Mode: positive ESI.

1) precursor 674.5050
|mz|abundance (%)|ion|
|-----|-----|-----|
|81.070|3||
|97.065|7|C6H9O+|
|99.044|4||
|99.081|6|C6H11O+|
|101.096|5|C6H13O+|
|107.086|3||
|115.076|14|C6H11O2+|
|117.091|100|C6H13O2+|
|123.041|4||
|123.081|5||
|175.133|39|C9H19O3+|
|233.175|13|C12H25O4+|
|291.214|4||
|447.349|3||
Assignment: Likely PPG (11), CC(O)COC(C)COC(C)COC(C)COC(C)COC(C)COC(C)COC(C)COC(C)COC(C)COC(C)CO (C33H68O12, [M+NH4]+). Class: Organooxygen compounds. (p = 0.71). RT 574 s.
Possible structures for C33H68O12 [M+NH4]+ (probability): 71% PPG (11), CC(O)COC(C)COC(C)COC(C)COC(C)COC(C)COC(C)COC(C)COC(C)COC(C)COC(C)CO; 29% something else

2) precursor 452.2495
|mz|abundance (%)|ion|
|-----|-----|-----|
|83.049|20|C5H7O+|
|85.065|22|C5H9O+|
|95.049|21|C6H7O+|
|95.086|46|C7H11+|
|97.065|100|C6H9O+|
|99.044|87|C5H7O2+|
|101.060|27|C5H9O2+|
|111.081|40|C7H11O+|
|113.060|51|C6H9O2+|
|115.075|21|C6H11O2+|
|123.080|33||
|141.091|19|C8H13O2+|
|411.177|27||
|452.249|28|precursor|
Assignment: C20H38NO10+; most likely C20H34O10 as [M+NH4]+. No structure assigned. (p = 0.74). RT 574 s.

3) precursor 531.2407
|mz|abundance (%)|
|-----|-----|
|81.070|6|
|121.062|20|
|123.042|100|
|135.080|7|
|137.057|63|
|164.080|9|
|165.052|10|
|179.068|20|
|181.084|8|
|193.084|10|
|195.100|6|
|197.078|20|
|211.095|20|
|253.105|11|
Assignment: Small ions: 81.070 C6H9+. No formula scored well. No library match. RT 575 s.

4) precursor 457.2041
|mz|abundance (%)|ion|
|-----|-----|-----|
|97.065|10|C6H9O+|
|121.062|25|C6H10NaO+|
|123.042|100|C5H8NaO2+|
|123.081|13||
|137.057|87|C6H10NaO2+|
|165.052|15|C7H10NaO3+|
|179.068|13|C8H12NaO3+|
|193.084|12|C9H14NaO3+|
|195.100|8|C9H16NaO3+|
|197.078|20|C8H14NaO4+|
|273.146|12|C15H22NaO3+|
|287.162|10|C16H24NaO3+|
|327.142|10|C14H24NaO7+|
|457.209|45|precursor|
Assignment: C20H34NaO10+; most likely C20H34O10 as [M+Na]+. No structure assigned. (p = 0.86). RT 576 s.

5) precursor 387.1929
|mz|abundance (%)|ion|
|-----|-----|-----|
|83.049|15|C5H7O+|
|95.086|16|C7H11+|
|97.065|26|C6H9O+|
|119.086|15|C9H11+|
|121.101|16|C9H13+|
|123.042|34||
|123.080|23||
|137.058|17||
|157.101|22|C12H13+|
|175.016|60||
|199.112|17|C14H15O+|
|331.130|100||
|355.151|16||
|355.189|15||
Assignment: Best ion formula, uncertain: C21H27N2O5+. A better scan would help confirm this. (p = 0.56). RT 576 s.

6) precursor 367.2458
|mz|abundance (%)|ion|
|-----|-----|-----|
|95.086|4|C7H11+|
|97.065|3|C6H9O+|
|109.065|3|C7H9O+|
|109.101|3|C8H13+|
|121.063|6|C6H10NaO+|
|121.101|3|C9H13+|
|123.042|23|C5H8NaO2+|
|123.080|6||
|137.057|14|C6H10NaO2+|
|175.112|3|C12H15O+|
|179.068|7|C8H12NaO3+|
|193.084|4|C9H14NaO3+|
|237.110|21|C11H18NaO4+|
|367.246|100|precursor|
Assignment: C19H36NaO5+; most likely C19H36O5 as [M+Na]+. No structure assigned. (p = 0.88). RT 577 s.

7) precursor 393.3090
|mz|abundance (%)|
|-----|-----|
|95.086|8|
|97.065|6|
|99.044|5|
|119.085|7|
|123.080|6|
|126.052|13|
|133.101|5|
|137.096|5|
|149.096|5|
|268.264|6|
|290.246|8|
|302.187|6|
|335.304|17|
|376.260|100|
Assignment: Ion formula C21H42N2NaO3+; adduct and structure open. This ion alone may not settle the call. Much of the strong signal is not assigned to this ion. RT 578 s.

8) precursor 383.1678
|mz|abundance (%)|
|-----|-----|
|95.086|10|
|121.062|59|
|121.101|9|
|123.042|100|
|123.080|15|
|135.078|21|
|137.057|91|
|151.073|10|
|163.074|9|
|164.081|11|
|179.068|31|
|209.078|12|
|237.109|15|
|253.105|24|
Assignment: Precursor loses C6H10O4 to 237.109. Small ions: 121.101 C9H13+, 95.086 C7H11+. Ranked ion formulas (unconfirmed): C17H28NaO8+, score 0.33. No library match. RT 579 s.

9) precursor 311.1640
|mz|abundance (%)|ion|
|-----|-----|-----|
|95.086|7|C7H11+|
|97.065|5|C6H9O+|
|101.060|6|C5H9O2+|
|109.101|7|C8H13+|
|123.042|18||
|123.081|9||
|137.058|6||
|181.083|10||
|193.083|5||
|233.153|7||
|237.128|100|C17H17O+ loss of C3H6O2|
|261.149|10|C16H21O3+ loss of C4H2|
|279.138|33|C19H19O2+ loss of CH4O|
|311.164|32|precursor|
Assignment: Best ion formula, uncertain: C20H23O3+. (p = 0.83). RT 580 s.

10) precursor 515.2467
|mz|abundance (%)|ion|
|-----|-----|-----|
|97.065|11|C6H9O+|
|109.101|14|C8H13+|
|121.062|16|C6H10NaO+|
|123.042|100|C5H8NaO2+|
|137.057|49|C6H10NaO2+|
|165.053|11|C7H10NaO3+|
|177.089|13|C9H14NaO2+|
|179.068|16|C8H12NaO3+|
|181.084|25|C8H14NaO3+|
|193.084|14|C9H14NaO3+|
|195.099|14|C9H16NaO3+|
|197.078|24|C8H14NaO4+|
|237.109|35|C11H18NaO4+|
|515.249|39|precursor|
Assignment: C23H40NaO11+; most likely C23H40O11 as [M+Na]+. No structure assigned. (p = 0.72). RT 580 s.

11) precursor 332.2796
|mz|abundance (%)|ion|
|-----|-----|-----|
|83.086|13|C6H11+|
|91.054|13|C7H7+|
|93.070|13|C7H9+|
|95.086|42|C7H11+|
|97.065|17|C6H9O+|
|107.086|31|C8H11+|
|109.101|29|C8H13+|
|111.080|7|C7H11O+|
|121.101|27|C9H13+|
|135.117|100|C10H15+|
|149.133|13|C11H17+|
|153.127|28|C10H17O+|
|191.179|49||
|209.190|7||
Assignment: C18H38NO4+; most likely C18H34O4 as [M+NH4]+. No structure assigned. (p = 0.87). RT 581 s.
Possible structures for C18H34O4 [M+NH4]+ (probability): 29% CC(C)CC(C)(C#CC(C)(CC(C)C)OCCO)OCCO; 71% something else

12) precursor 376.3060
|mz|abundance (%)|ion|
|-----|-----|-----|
|83.086|18|C6H11+|
|91.054|28|C7H7+|
|95.086|29|C7H11+|
|97.065|25|C6H9O+|
|99.044|18|C5H7O2+|
|107.086|30|C8H11+|
|109.101|21|C8H13+|
|113.060|17|C6H9O2+|
|121.101|30|C9H13+|
|123.080|17||
|135.117|100|C10H15+|
|151.096|27|C6H15O4+|
|191.179|29|C14H23+|
|284.294|19|C18H38NO+ loss of C2H4O4|
Assignment: C20H42NO5+; most likely C20H38O5 as [M+NH4]+. No structure assigned. (p = 0.86). RT 582 s.

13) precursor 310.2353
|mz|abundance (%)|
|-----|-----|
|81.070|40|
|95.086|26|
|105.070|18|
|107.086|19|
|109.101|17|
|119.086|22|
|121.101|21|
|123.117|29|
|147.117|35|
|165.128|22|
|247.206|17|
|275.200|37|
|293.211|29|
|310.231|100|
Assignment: Small ions: 109.101 C8H13+, 107.086 C8H11+, 105.070 C8H9+, 95.086 C7H11+, 81.070 C6H9+. No formula scored well. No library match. RT 583 s.

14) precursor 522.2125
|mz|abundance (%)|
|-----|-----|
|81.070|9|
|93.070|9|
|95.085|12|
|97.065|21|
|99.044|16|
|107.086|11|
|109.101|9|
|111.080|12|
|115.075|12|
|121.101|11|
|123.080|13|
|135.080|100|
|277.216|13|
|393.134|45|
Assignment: Ranked ion formulas (unconfirmed): C29H32NO8+, score 0.88. The first would be C29H31NO8 as [M+H]+. Under C29H32NO8+: assigned ions: 393.134 C23H21O6+, 135.080 C9H11O+, 121.101 C9H13+, 115.075 C6H11O2+, 111.080 C7H11O+, 109.101 C8H13+, 107.086 C8H11+, 99.044 C5H7O2+, 97.065 C6H9O+, 95.085 C7H11+, 93.070 C7H9+, 81.070 C6H9+. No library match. RT 585 s.

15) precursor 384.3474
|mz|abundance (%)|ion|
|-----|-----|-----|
|95.085|15|C7H11+|
|97.065|13|C6H9O+|
|102.091|13|C5H12NO+|
|109.101|27|C8H13+|
|123.081|14||
|123.117|14|C9H15+|
|137.058|13||
|137.096|20|C9H13O+|
|227.201|54|C14H27O2+|
|244.227|14|C14H30NO2+|
|284.259|68|C17H34NO2+|
|343.129|49||
|343.189|20||
|384.348|100|precursor|
Assignment: Best ion formula, uncertain: C23H46NO3+. (p = 0.75). RT 586 s.

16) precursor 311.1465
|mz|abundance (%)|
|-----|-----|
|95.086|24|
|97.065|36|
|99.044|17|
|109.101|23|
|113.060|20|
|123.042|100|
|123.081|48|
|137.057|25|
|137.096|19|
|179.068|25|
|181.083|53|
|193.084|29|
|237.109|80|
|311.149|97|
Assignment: Small ions: 137.096 C9H13O+, 113.060 C6H9O2+, 109.101 C8H13+, 99.044 C5H7O2+, 97.065 C6H9O+, 95.086 C7H11+. Ranked ion formulas (unconfirmed): C14H24NaO6+, score 0.16. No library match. RT 588 s.

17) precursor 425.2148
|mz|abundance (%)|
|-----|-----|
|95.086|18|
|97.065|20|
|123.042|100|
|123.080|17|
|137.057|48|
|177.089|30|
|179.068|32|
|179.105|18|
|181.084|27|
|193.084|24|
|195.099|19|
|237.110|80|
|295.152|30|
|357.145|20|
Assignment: Small ions: 97.065 C6H9O+, 95.086 C7H11+. Ranked ion formulas (unconfirmed): C20H34NaO8+, score 0.24. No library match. RT 589 s.

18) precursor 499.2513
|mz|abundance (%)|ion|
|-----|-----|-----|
|123.042|100|C5H8NaO2+|
|123.081|18||
|137.057|38|C6H10NaO2+|
|177.089|18|C9H14NaO2+|
|179.068|23|C8H12NaO3+|
|179.104|24|C9H16NaO2+|
|181.084|19|C8H14NaO3+|
|195.099|17|C9H16NaO3+|
|223.094|17|C10H16NaO4+|
|226.951|17||
|237.109|38|C11H18NaO4+|
|295.152|17|C14H24NaO5+|
|311.148|18||
|499.249|57|precursor|
Assignment: Best ion formula, uncertain: C23H40NaO10+. (p = 0.75). RT 590 s.

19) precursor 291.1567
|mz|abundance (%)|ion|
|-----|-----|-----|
|95.086|9|C7H11+|
|107.085|7|C8H11+|
|119.085|8|C9H11+|
|121.101|11|C9H13+|
|123.080|7||
|133.101|6|C10H13+|
|157.101|6|C12H13+|
|171.117|7|C13H15+|
|217.122|10|C14H17O2+ loss of CH7NaO2|
|231.138|8|C15H19O2+ loss of H5NaO2|
|245.190|7||
|259.132|8||
|273.185|15||
|291.157|100|precursor|
Assignment: Best ion formula, uncertain: C15H24NaO4+. A better scan would help confirm this. (p = 0.78). RT 590 s.

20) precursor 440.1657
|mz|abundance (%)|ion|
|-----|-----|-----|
|81.070|15|C6H9+|
|93.070|17|C7H9+|
|95.086|15|C7H11+|
|107.086|16|C8H11+|
|121.101|26|C9H13+|
|139.112|13|C9H15O+|
|161.133|18|C12H17+|
|165.127|14|C11H17O+|
|175.148|15|C13H19+|
|241.195|15|C18H25+|
|259.206|28|C18H27O+|
|276.233|13|C18H30NO+|
|277.216|100|C18H29O2+|
|294.243|23||
Assignment: Best ion formula, uncertain: C22H31ClNO4S+. (p = 0.53). RT 591 s.
Possible structures for C22H30ClNO4S [M+H]+ (probability): 12% Cc1cc(Cl)ccc1S(=O)(=O)NCC1C2CCC(CC2)C1C=CCCCC(=O)O; 88% something else

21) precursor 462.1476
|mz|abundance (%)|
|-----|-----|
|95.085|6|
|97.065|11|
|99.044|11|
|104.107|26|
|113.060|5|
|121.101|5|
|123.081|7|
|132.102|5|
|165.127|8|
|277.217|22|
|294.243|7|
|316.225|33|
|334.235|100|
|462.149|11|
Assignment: Small ions: 165.127 C11H17O+, 132.102 C6H14NO2+, 113.060 C6H9O2+, 104.107 C5H14NO+, 99.044 C5H7O2+, 97.065 C6H9O+, 95.085 C7H11+. No formula scored well. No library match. RT 591 s.

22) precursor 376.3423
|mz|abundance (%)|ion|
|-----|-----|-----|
|81.070|3|C6H9+|
|91.054|4|C7H7+|
|97.065|7|C6H9O+|
|99.044|7|C5H7O2+|
|101.060|3|C5H9O2+|
|102.091|12|C5H12NO+|
|107.086|3|C8H11+|
|109.065|3|C7H9O+|
|109.101|3|C8H13+|
|111.080|3|C7H11O+|
|113.060|5|C6H9O2+|
|123.080|5||
|134.118|10|C6H16NO2+|
|376.342|100|precursor|
Assignment: Best ion formula, uncertain: C21H46NO4+. (p = 0.56). RT 591 s.

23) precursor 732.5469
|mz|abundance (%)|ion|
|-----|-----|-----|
|87.044|5|C4H7O2+|
|99.080|7|C6H11O+|
|115.076|19|C6H11O2+|
|117.091|100|C6H13O2+|
|123.041|7||
|123.080|5||
|175.133|44|C9H19O3+|
|233.174|14|C12H25O4+|
|271.828|5||
|648.269|5||
|672.252|5||
|700.296|5||
|713.020|5||
|722.859|7||
Assignment: Likely PPG (12), CC(O)COC(C)COC(C)COC(C)COC(C)COC(C)COC(C)COC(C)COC(C)COC(C)COC(C)COC(C)CO (C36H74O13, [M+NH4]+). Class: Organooxygen compounds. (p = 0.86). RT 593 s.
Possible structures for C36H74O13 [M+NH4]+ (probability): 86% PPG (12), CC(O)COC(C)COC(C)COC(C)COC(C)COC(C)COC(C)COC(C)COC(C)COC(C)COC(C)COC(C)CO; 14% something else

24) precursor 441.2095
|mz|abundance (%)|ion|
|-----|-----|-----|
|97.064|16|C6H9O+|
|121.062|24|C6H10NaO+|
|123.042|100|C5H8NaO2+|
|123.080|17||
|137.058|42|C6H10NaO2+|
|177.089|19|C9H14NaO2+|
|179.068|22|C8H12NaO3+|
|181.084|16|C8H14NaO3+|
|197.078|16|C8H14NaO4+|
|237.110|35|C11H18NaO4+|
|251.124|28||
|253.104|19||
|278.220|20||
|311.145|25||
Assignment: C20H34NaO9+; most likely C20H34O9 as [M+Na]+. No structure assigned. (p = 0.79). RT 593 s.

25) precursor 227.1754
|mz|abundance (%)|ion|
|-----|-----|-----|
|83.086|6|C6H11+|
|90.977|77||
|95.086|6|C7H11+|
|100.112|100|C6H14N+|
|107.086|4||
|109.101|6|C8H13+|
|121.101|6|C9H13+|
|123.080|5||
|123.117|4||
|151.148|5|C11H19+ loss of CH4N2O2|
|158.964|7||
|191.179|5||
|209.165|31|C12H21N2O+ loss of H2O|
|227.176|47|precursor|
Assignment: [M+H]+ of C12H22N2O2; best candidate, uncertain: 1,8-diazacyclotetradecane-2,7-dione, O=C1CCCCC(=O)NCCCCCCN1. A better scan would help confirm this. (p = 0.59). RT 594 s.
Possible structures for C12H22N2O2 [M+H]+ (probability): 59% 1,8-diazacyclotetradecane-2,7-dione, O=C1CCCCC(=O)NCCCCCCN1; 41% something else

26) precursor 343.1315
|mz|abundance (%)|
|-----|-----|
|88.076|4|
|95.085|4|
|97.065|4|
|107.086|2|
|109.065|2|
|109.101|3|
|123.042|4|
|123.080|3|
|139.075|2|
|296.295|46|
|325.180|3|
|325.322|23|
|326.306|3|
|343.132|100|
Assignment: Small ions: 109.101 C8H13+, 109.065 C7H9O+, 107.086 C8H11+, 97.065 C6H9O+, 95.085 C7H11+, 88.076 C4H10NO+. No formula scored well. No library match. RT 595 s.

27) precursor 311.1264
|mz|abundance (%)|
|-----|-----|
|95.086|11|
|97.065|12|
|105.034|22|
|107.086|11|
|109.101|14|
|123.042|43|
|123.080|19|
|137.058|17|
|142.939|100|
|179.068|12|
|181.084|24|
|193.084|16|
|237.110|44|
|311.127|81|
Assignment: Small ions: 109.101 C8H13+, 107.086 C8H11+, 97.065 C6H9O+, 95.086 C7H11+. No formula scored well. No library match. RT 597 s.

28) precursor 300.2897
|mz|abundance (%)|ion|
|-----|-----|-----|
|89.060|25||
|95.086|8|C7H11+|
|100.076|70|C5H10NO+|
|109.101|12|C8H13+|
|123.081|5||
|133.086|16||
|135.117|4|C10H15+|
|149.133|5|C11H17+|
|177.112|5||
|259.130|6||
|265.216|8||
|282.279|14|C18H36NO+ loss of H2O|
|283.175|11||
|300.290|100|precursor|
Assignment: C18H38NO2+; most likely C18H37NO2 as [M+H]+. No structure assigned. (p = 0.90). RT 597 s.

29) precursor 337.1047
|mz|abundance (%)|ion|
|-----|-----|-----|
|95.086|51|C7H11+|
|107.086|45|C8H11+|
|109.101|48|C8H13+|
|121.101|33|C9H13+|
|123.042|36|C5H8NaO2+|
|123.081|62||
|133.101|30|C10H13+|
|135.081|27|C9H11O+|
|135.117|38|C10H15+|
|193.083|37||
|249.147|27||
|279.121|74||
|319.225|52||
|337.101|100||
Assignment: Ion formula C18H18NaO5+; adduct and structure open. This ion alone may not settle the call. (p = 0.95). RT 598 s.

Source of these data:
Source given for the study: environmental samples
Acquired on: Q Exactive
This injection: extract: PPL solid-phase extraction, methanol eluate; setting: dark incubation experiment; time: initial; material: seawater dissolved organic matter extract
Project: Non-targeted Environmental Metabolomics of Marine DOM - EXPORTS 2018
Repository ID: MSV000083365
